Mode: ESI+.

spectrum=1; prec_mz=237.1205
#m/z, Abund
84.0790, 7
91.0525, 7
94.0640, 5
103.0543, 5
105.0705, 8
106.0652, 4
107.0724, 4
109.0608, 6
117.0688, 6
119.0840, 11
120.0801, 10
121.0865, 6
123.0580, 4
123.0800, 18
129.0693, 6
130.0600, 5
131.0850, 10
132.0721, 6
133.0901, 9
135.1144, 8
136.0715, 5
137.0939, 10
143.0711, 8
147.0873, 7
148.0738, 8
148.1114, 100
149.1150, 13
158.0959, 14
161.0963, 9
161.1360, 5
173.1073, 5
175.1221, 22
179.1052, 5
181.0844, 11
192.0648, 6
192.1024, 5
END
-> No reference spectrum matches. Formula: undetermined. Small ions: 117.0688 C9H9+. Eluted at 47 s.

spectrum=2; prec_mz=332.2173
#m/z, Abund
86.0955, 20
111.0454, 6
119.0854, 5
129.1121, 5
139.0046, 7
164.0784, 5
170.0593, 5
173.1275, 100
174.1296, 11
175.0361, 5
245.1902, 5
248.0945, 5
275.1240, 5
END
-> C15H30N3O5+; most likely C15H29N3O5 as [M+H]+. No structure assigned. Eluted at 209 s.
Peak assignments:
- 173.1275 C8H17N2O2+
- 170.0593 C11H8NO+
- 119.0854 C9H11+
- 86.0955 C5H12N+

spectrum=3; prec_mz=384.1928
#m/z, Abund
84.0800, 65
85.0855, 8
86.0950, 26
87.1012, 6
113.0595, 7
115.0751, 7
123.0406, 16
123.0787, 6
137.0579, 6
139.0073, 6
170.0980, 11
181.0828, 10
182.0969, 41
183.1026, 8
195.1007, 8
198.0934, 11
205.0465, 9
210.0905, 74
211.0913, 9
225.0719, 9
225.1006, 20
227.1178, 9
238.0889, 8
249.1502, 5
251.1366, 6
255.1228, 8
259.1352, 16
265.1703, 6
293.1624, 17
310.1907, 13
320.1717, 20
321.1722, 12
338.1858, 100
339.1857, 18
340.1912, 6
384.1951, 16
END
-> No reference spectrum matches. Formula: undetermined. Neutral losses: CH2O2 to 338.1858, C2H2O3 to 310.1907. Small ions: 115.0751 C6H11O2+, 113.0595 C6H9O2+, 84.0800 C5H10N+. Eluted at 248 s.

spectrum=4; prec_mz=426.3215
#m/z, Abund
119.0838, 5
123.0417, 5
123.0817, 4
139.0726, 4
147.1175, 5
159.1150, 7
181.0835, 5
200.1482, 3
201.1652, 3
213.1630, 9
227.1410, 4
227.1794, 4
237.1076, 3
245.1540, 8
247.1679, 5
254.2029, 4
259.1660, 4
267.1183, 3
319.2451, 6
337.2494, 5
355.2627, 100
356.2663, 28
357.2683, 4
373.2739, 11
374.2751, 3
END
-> Tentatively cholic acid, CC(CCC(=O)O)C1CCC2C3C(O)CC4CC(O)CCC4(C)C3CC(O)C12C or a related isomer (C24H40O5, [M+NH4]+). Likely class: Steroids and steroid derivatives. A better scan would help confirm this. Eluted at 347 s.
Candidates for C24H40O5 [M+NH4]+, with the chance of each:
- Muricholic acid, CC(CCC(=O)O)C1CCC2C3C(O)C(O)C4CC(O)CCC4(C)C3CCC12C (0.18)
- cholic acid, CC(CCC(=O)O)C1CCC2C3C(O)CC4CC(O)CCC4(C)C3CC(O)C12C (0.07)
- none of these (0.75)
Peak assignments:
- 355.2627 C24H35O2+ (H9NO3 lost)
- 227.1410 C16H19O+
- 213.1630 C16H21+

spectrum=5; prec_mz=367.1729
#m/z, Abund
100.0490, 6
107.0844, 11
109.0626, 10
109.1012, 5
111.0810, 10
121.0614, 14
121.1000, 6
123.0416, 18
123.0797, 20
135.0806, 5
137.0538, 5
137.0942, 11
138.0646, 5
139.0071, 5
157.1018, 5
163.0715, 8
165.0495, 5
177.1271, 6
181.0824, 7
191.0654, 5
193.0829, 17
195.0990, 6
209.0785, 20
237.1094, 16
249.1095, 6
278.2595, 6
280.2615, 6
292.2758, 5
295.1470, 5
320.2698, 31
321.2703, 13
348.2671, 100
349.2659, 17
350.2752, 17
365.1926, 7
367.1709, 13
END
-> Best ion formula, uncertain: C17H28NaO7+. This spectrum alone may not be enough to confirm it. Much of the strong signal is not assigned to this ion. Eluted at 358 s.

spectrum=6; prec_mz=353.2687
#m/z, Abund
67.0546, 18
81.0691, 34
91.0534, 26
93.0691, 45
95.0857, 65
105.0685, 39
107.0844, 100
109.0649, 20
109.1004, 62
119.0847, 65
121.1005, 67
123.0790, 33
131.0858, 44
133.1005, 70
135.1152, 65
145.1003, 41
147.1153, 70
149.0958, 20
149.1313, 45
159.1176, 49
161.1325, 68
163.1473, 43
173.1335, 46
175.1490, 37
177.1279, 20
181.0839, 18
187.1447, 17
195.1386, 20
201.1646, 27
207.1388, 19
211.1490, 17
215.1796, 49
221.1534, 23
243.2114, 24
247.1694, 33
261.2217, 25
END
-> Best ion formula, uncertain: C21H37O4+. Eluted at 396 s.
Peak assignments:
- 221.1534 C14H21O2+
- 163.1473 C12H19+
- 161.1325 C12H17+
- 149.1313 C11H17+
- 149.0958 C10H13O+
- 147.1153 C11H15+
- 145.1003 C11H13+
- 133.1005 C10H13+
- 131.0858 C10H11+
- 119.0847 C9H11+
- 109.1004 C8H13+
- 109.0649 C7H9O+
- 107.0844 C8H11+
- 105.0685 C8H9+
- 95.0857 C7H11+
- 93.0691 C7H9+
- 91.0534 C7H7+
- 81.0691 C6H9+
- 67.0546 C5H7+

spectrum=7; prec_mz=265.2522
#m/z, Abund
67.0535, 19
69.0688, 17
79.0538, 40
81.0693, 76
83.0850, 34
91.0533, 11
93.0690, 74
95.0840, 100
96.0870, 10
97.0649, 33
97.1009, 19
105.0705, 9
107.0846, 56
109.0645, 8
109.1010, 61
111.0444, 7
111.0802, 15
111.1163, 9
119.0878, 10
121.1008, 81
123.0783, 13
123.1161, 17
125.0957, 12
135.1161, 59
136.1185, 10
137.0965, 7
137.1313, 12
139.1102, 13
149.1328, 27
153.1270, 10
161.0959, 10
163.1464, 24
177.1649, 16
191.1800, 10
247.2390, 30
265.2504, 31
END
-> Ion formula C18H33O+; adduct and structure open. Eluted at 457 s.
Peak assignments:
- 265.2504 precursor
- 153.1270 C10H17O+
- 149.1328 C11H17+
- 139.1102 C9H15O+
- 137.1313 C10H17+
- 135.1161 C10H15+
- 125.0957 C8H13O+
- 123.1161 C9H15+
- 111.1163 C8H15+
- 111.0802 C7H11O+
- 109.1010 C8H13+
- 109.0645 C7H9O+
- 107.0846 C8H11+
- 97.1009 C7H13+
- 97.0649 C6H9O+
- 93.0690 C7H9+
- 91.0533 C7H7+
- 83.0850 C6H11+
- 81.0693 C6H9+
- 79.0538 C6H7+
- 69.0688 C5H9+
- 67.0535 C5H7+

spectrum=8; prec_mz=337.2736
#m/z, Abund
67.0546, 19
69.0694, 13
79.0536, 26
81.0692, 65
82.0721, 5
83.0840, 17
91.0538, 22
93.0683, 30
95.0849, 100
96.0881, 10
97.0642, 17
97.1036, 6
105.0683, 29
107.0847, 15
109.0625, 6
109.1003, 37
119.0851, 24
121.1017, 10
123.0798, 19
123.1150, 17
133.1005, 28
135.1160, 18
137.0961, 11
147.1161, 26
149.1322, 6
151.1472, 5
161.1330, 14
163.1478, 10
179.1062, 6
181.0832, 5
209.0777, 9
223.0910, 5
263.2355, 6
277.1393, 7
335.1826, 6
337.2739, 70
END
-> Tentatively the lipid MG 18:2 (C21H38O4, [M+H-H2O]+). Eluted at 478 s.
Peak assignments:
- 337.2739 precursor
- 263.2355 C18H31O+ (C3H6O2 lost)
- 179.1062 C11H15O2+
- 163.1478 C12H19+
- 151.1472 C11H19+
- 149.1322 C11H17+
- 147.1161 C11H15+
- 137.0961 C9H13O+
- 135.1160 C10H15+
- 133.1005 C10H13+
- 119.0851 C9H11+
- 109.1003 C8H13+
- 107.0847 C8H11+
- 97.0642 C6H9O+
- 95.0849 C7H11+
- 91.0538 C7H7+
- 81.0692 C6H9+
- 79.0536 C6H7+
- 69.0694 C5H9+
- 67.0546 C5H7+

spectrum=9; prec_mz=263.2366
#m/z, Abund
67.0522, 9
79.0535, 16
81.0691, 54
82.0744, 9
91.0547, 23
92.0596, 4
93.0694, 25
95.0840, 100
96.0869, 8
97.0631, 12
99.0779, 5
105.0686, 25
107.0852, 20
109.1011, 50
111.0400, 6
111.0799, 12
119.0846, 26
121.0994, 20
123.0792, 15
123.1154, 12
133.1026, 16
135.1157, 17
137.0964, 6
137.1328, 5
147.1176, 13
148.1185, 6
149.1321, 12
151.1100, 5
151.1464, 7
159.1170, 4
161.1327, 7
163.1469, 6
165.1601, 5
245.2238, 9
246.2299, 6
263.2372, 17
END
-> Ion formula C18H31O+; adduct and structure open. Likely class: Fatty Acyls. Eluted at 484 s.
Peak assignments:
- 263.2372 precursor
- 163.1469 C12H19+
- 161.1327 C12H17+
- 149.1321 C11H17+
- 137.1328 C10H17+
- 137.0964 C9H13O+
- 135.1157 C10H15+
- 123.1154 C9H15+
- 119.0846 C9H11+
- 111.0799 C7H11O+
- 109.1011 C8H13+
- 107.0852 C8H11+
- 105.0686 C8H9+
- 93.0694 C7H9+
- 91.0547 C7H7+
- 81.0691 C6H9+
- 79.0535 C6H7+

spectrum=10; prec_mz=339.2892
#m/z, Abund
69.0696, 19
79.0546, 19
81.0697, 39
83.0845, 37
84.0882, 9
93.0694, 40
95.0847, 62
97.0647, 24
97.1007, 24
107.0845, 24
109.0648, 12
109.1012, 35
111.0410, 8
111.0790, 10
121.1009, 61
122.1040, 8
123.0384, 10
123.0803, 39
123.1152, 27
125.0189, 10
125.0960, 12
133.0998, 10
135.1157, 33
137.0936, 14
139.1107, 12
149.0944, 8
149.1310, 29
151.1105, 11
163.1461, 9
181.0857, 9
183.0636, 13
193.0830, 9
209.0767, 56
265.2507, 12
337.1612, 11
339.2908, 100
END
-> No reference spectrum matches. Formula: undetermined. Small ions: 139.1107 C9H15O+, 135.1157 C10H15+, 125.0960 C8H13O+, 109.1012 C8H13+, 109.0648 C7H9O+, 107.0845 C8H11+, 97.1007 C7H13+, 97.0647 C6H9O+, 95.0847 C7H11+, 93.0694 C7H9+, 81.0697 C6H9+, 69.0696 C5H9+. Eluted at 505 s.

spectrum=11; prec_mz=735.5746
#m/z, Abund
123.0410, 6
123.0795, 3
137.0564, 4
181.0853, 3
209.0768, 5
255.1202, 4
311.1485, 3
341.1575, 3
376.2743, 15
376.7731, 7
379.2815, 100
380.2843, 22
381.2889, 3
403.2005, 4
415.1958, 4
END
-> Ion formula C42H80NaO8+; adduct and structure open. A better scan would help confirm this. Eluted at 512 s.
Peak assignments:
- 379.2815 C23H39O4+
- 376.2743 C27H36O+•

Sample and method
Species named by the depositors: Homo sapiens
Acquired on: maXis
Preparation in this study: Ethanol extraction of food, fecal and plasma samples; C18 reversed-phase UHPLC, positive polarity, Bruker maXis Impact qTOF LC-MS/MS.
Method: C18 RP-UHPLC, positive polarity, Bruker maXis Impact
Extract: ethanol
Study: CIAO C18-LC-MS/MS Positive Polarity
Accession: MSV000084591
